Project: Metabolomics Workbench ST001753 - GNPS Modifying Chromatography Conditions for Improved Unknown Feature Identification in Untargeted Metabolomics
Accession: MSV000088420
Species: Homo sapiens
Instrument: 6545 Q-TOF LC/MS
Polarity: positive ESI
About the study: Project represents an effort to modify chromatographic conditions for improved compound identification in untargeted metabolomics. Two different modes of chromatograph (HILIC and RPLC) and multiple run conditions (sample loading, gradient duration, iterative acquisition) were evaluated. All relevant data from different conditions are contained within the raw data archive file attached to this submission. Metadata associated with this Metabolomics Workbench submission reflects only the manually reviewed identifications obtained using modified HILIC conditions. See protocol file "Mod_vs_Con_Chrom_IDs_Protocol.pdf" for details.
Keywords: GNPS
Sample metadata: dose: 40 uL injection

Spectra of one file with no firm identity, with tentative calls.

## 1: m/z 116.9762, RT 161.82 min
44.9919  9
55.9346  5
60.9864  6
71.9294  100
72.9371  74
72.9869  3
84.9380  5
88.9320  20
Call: Reads as inorganic or metal-containing ion.

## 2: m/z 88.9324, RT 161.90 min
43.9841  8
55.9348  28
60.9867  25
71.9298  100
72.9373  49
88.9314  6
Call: Reads as inorganic or metal-containing ion.

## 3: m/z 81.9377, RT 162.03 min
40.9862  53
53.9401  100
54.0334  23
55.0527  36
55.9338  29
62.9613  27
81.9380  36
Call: Reads as inorganic or metal-containing ion.

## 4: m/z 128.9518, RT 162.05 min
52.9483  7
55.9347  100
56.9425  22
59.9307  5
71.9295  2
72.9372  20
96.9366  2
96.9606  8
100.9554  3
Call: Reads as inorganic or metal-containing ion.

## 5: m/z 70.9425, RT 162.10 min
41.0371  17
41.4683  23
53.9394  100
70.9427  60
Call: Reads as inorganic or metal-containing ion.

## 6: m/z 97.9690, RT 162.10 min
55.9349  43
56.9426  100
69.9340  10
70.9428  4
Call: Reads as inorganic or metal-containing ion.

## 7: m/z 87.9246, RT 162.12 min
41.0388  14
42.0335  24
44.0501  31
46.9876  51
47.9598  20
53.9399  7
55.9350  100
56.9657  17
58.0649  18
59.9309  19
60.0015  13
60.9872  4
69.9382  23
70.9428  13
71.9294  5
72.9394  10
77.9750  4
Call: Reads as inorganic or metal-containing ion.

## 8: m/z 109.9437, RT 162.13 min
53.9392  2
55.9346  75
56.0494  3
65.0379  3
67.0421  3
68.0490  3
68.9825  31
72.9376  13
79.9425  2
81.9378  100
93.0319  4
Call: Reads as inorganic or metal-containing ion.

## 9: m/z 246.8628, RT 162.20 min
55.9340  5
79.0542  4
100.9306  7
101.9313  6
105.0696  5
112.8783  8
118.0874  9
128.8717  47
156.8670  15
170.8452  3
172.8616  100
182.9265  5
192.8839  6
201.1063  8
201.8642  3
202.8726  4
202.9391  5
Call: Reads as inorganic or metal-containing ion.

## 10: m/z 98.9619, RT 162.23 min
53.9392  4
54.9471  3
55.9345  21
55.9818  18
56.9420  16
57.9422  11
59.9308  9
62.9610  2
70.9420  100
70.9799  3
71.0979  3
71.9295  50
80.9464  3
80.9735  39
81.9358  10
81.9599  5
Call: Reads as inorganic or metal-containing ion.

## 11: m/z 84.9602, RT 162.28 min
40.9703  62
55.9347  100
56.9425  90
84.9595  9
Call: Reads as inorganic or metal-containing ion.

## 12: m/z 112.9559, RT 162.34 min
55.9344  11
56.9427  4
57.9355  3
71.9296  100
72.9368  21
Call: Reads as inorganic or metal-containing ion.

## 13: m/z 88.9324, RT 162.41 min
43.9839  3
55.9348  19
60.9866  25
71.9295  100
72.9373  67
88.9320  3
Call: Reads as inorganic or metal-containing ion.

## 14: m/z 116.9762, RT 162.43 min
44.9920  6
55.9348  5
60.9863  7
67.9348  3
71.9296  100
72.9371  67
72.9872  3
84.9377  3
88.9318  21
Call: Reads as inorganic or metal-containing ion.

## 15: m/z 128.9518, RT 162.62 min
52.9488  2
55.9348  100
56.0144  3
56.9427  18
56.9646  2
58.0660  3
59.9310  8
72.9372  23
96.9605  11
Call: Reads as inorganic or metal-containing ion.
